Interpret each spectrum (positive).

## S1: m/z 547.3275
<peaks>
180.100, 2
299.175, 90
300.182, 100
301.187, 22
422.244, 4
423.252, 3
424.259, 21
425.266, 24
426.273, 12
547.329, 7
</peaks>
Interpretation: Likely formula C32H42N4O4 ([M+H]+, ion C32H43N4O4+). Confidence 0.79. RT 4.0 min.

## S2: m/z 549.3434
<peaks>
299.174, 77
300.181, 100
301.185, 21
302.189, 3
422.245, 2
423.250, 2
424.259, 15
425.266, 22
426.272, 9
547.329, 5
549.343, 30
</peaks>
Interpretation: Likely formula C32H44N4O4 ([M+H]+, ion C32H45N4O4+). This scan alone may not settle the call. Confidence 0.78. RT 4.0 min.
Peaks:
425.266 C27H37O4+ (C5H8N4 lost)
549.343 C32H45N4O4+ precursor

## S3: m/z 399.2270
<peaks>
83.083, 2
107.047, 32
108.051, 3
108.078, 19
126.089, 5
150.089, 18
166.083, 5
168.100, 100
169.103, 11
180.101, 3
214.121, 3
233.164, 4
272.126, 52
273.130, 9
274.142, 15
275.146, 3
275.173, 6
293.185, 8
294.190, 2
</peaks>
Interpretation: Likely formula C23H30N2O4 ([M+H]+, ion C23H31N2O4+). This scan alone may not settle the call. Confidence 0.77. RT 4.0 min.
Peaks:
107.047 C7H7O+
108.078 C7H10N+
126.089 C7H12NO+
150.089 C9H12NO+
166.083 C9H12NO2+
168.100 C9H14NO2+
233.164 C14H21N2O+ (C9H10O3 lost)
272.126 C16H18NO3+ (C7H13NO lost)
274.142 C16H20NO3+ (C7H11NO lost)

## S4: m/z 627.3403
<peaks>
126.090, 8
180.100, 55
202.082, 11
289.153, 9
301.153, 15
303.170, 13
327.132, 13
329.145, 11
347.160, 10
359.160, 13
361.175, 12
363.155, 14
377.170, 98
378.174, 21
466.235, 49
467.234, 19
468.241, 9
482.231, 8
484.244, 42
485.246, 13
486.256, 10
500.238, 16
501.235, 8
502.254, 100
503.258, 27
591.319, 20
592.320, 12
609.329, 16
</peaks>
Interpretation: Ion formula probably C33H47N4O8+. This scan alone may not settle the call. Confidence 0.51. RT 4.0 min.
Peaks:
126.090 C7H12NO+
180.100 C10H14NO2+

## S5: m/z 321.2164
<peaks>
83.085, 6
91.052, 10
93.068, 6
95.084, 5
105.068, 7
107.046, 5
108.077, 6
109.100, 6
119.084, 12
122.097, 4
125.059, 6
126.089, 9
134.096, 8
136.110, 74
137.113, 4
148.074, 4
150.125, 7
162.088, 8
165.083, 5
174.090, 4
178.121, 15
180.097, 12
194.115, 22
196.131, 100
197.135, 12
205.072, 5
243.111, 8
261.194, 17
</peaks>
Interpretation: Ion formula probably C18H29N2O3+. Confidence 0.66. RT 4.0 min.
Peaks:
83.085 C6H11+
91.052 C7H7+
93.068 C7H9+
95.084 C7H11+
105.068 C8H9+
109.100 C8H13+
119.084 C9H11+
122.097 C8H12N+ (C10H17NO3 lost)
125.059 C7H9O2+ (C11H20N2O lost)
126.089 C7H12NO+ (C11H17NO2 lost)
134.096 C9H12N+ (C9H17NO3 lost)
136.110 C9H14N+ (C9H15NO3 lost)
148.074 C9H10NO+ (C9H19NO2 lost)
150.125 C10H16N+ (C8H13NO3 lost)
162.088 C10H12NO+ (C8H17NO2 lost)
174.090 C11H12NO+ (C7H17NO2 lost)
178.121 C11H16NO+ (C7H13NO2 lost)
194.115 C11H16NO2+ (C7H13NO lost)
196.131 C11H18NO2+ (C7H11NO lost)
261.194 C16H25N2O+ (C2H4O2 lost)

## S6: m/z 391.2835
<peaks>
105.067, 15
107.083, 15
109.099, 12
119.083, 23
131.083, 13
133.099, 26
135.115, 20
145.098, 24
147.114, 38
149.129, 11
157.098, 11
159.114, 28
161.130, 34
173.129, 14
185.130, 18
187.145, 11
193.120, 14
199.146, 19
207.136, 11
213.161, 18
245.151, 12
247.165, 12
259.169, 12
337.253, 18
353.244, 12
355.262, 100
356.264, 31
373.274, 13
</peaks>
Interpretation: Likely formula C24H38O4 ([M+H]+, ion C24H39O4+). Class: Steroids and steroid derivatives. This scan alone may not settle the call. Confidence 0.74. RT 4.1 min.
Peaks:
105.067 C8H9+
107.083 C8H11+
109.099 C8H13+
119.083 C9H11+
131.083 C10H11+
133.099 C10H13+
135.115 C10H15+
145.098 C11H13+
147.114 C11H15+
149.129 C11H17+
157.098 C12H13+
159.114 C12H15+
161.130 C12H17+
173.129 C13H17+
185.130 C14H17+
187.145 C14H19+
193.120 C12H17O2+ (C12H22O2 lost)
199.146 C15H19+ (C9H20O4 lost)
207.136 C13H19O2+ (C11H20O2 lost)
213.161 C16H21+ (C8H18O4 lost)
245.151 C16H21O2+ (C8H18O2 lost)
247.165 C16H23O2+ (C8H16O2 lost)
259.169 C17H23O2+ (C7H16O2 lost)
355.262 C24H35O2+ (2 H2O lost)
373.274 C24H37O3+ (H2O lost)
Ranked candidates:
0.14 CC(CCC(=O)O)C1CCC2C3CC(=O)C4CC(O)CCC4(C)C3CCC12C as [M+H]+
0.06 3beta,7beta-Dihydroxychol-5-en-24-oic Acid, CC(CCC(=O)O)C1CCC2C3C(O)C=C4CC(O)CCC4(C)C3CCC12C as [M+H]+
0.04 Muricholic acid, CC(CCC(=O)O)C1CCC2C3C(O)C(O)C4CC(O)CCC4(C)C3CCC12C as [M+H-H2O]+
0.03 12alpha-hydroxy-3-oxo-5beta-cholan-24-oate, CC(CCC(=O)O)C1CCC2C3CCC4CC(=O)CCC4(C)C3CC(O)C12C as [M+H]+
0.73 other

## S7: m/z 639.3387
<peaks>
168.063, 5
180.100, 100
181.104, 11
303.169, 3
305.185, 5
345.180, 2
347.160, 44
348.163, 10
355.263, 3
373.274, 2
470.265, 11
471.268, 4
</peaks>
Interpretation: Likely formula C34H46N4O8 ([M+H]+, ion C34H47N4O8+). This scan alone may not settle the call. Confidence 0.72. RT 4.1 min.
Peaks:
168.063 C8H10NO3+
180.100 C10H14NO2+

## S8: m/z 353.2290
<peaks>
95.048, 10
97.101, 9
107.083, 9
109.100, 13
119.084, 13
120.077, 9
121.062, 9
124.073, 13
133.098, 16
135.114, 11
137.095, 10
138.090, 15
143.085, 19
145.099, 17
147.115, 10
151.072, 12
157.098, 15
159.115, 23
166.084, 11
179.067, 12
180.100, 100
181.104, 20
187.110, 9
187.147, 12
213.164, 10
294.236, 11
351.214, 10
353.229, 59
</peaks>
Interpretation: Ion formula probably C20H33O5+. This scan alone may not settle the call. RT 4.1 min.

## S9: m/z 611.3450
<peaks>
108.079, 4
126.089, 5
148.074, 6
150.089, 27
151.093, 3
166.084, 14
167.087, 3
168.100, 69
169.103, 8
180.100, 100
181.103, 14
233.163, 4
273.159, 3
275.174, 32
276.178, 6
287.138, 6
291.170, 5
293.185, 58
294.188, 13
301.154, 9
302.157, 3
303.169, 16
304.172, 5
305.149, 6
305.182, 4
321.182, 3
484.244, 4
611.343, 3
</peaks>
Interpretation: Likely formula C33H46N4O7 ([M+H]+, ion C33H47N4O7+). Confidence 0.82. RT 4.2 min.
Peaks:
126.089 C7H12NO+
148.074 C9H10NO+
150.089 C9H12NO+
166.084 C9H12NO2+
168.100 C9H14NO2+
180.100 C10H14NO2+
233.163 C14H21N2O+
611.343 C33H47N4O7+ precursor

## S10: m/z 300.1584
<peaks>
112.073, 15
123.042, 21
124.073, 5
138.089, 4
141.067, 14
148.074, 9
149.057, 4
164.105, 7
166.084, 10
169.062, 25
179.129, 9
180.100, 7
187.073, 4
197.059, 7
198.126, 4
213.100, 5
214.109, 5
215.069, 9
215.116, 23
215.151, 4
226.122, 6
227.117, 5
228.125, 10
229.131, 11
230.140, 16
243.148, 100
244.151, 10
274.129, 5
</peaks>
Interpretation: Ion formula probably C18H22NO3+. Much of the strong signal is not assigned to this ion. RT 4.2 min.

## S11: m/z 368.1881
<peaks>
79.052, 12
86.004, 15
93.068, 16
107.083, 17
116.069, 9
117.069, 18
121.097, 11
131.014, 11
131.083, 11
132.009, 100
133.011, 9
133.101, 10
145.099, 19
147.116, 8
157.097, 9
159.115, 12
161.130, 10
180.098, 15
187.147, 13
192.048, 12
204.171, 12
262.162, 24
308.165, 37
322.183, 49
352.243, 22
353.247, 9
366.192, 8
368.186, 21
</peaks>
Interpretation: Likely formula C19H29NO4S ([M+H]+, ion C19H30NO4S+). Confidence 0.85. RT 4.2 min.
Peaks:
79.052 C6H7+
86.004 C3H4NS+
93.068 C7H9+
107.083 C8H11+
116.069 C5H10NO2+
117.069 C9H9+
131.014 C5H7O2S+
131.083 C10H11+
132.009 C4H6NO2S+
133.101 C10H13+
145.099 C11H13+
147.116 C11H15+
159.115 C12H15+
161.130 C12H17+
187.147 C14H19+ (C5H11NO4S lost)
204.171 C14H22N+ (C5H8O4S lost)
262.162 C16H24NS+ (C3H6O4 lost)
308.165 C17H26NO2S+ (C2H4O2 lost)
322.183 C18H28NO2S+ (CH2O2 lost)
368.186 C19H30NO4S+ precursor

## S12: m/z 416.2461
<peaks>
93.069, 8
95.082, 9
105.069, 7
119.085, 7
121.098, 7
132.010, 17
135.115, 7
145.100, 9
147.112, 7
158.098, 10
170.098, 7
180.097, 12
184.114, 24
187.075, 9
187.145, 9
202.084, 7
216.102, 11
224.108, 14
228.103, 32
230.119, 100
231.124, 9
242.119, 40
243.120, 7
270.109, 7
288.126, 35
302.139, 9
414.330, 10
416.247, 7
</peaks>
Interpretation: Formula candidates: C21H38NO5S+, score 0.46. RT 4.2 min.

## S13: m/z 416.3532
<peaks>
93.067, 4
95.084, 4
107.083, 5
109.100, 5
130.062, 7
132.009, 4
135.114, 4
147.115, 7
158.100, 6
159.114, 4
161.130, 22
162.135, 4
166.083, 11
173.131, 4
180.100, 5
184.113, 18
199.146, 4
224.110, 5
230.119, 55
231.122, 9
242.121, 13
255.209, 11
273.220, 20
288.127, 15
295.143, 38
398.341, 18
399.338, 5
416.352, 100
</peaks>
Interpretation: The ion is C27H46NO2+. RT 4.3 min.

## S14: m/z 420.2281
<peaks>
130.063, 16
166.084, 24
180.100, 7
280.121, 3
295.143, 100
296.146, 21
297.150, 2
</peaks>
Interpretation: Ion formula probably C25H30N3O3+. Confidence 0.61. RT 4.4 min.
Peaks:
130.063 C9H8N+
166.084 C9H12NO2+
180.100 C10H14NO2+

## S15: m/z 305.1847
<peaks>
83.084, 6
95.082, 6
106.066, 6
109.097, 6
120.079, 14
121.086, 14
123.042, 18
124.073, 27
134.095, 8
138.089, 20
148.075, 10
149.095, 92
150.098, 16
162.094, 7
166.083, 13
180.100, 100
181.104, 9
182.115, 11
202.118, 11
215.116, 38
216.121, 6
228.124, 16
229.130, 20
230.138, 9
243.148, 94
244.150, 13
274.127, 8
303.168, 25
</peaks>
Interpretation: Likely formula C17H24N2O3 ([M+H]+, ion C17H25N2O3+). This scan alone may not settle the call. Confidence 0.90. RT 4.4 min.
Peaks:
83.084 C6H11+
106.066 C7H8N+ (C10H17NO3 lost)
123.042 C7H7O2+ (C10H18N2O lost)
124.073 C7H10NO+ (C10H15NO2 lost)
134.095 C9H12N+ (C8H13NO3 lost)
138.089 C8H12NO+ (C9H13NO2 lost)
148.075 C9H10NO+ (C8H15NO2 lost)
149.095 C10H13O+ (C7H12N2O2 lost)
166.083 C9H12NO2+ (C8H13NO lost)
180.100 C10H14NO2+ (C7H11NO lost)
182.115 C10H16NO2+ (C7H9NO lost)
215.116 C13H15N2O+ (C4H10O2 lost)
229.130 C14H17N2O+ (C3H8O2 lost)
243.148 C15H19N2O+ (C2H6O2 lost)

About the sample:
Organism: Homo sapiens
Acquired on: maXis
Material: homogenized human fecal material
Method: positive polarity, maXis Q-TOF
Data set: NIST Human Fecal Material Standards Positive Polarity Q-TOF
Keywords: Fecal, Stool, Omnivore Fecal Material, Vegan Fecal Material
